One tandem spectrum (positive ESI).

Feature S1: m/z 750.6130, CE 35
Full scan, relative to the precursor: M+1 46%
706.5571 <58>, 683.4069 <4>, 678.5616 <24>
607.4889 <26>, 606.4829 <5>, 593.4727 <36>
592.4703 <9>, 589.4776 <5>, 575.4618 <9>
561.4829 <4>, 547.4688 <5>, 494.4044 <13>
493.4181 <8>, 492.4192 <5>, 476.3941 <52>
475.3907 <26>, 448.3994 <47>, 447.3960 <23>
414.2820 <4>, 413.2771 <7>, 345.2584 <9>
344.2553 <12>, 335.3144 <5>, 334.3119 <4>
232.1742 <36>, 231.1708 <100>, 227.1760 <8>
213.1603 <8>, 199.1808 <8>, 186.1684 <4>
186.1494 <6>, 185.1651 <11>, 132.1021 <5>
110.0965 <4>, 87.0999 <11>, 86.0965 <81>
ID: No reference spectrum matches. No confident formula. Fragments with one fitting formula: 132.1021 C6H14NO2+, 86.0965 C5H12N+. Possible markers: 86.0965 (leucine or isoleucine immonium). tR 247 s.

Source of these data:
Sample origin: Homo sapiens
MS platform: Obitrap ID-X Tribrid
Method: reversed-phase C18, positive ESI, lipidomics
Decomposition stage: Skeletonised
Material: tibial bone
Clinical group: deceased body donor
Time: 219 days post-mortem
Title: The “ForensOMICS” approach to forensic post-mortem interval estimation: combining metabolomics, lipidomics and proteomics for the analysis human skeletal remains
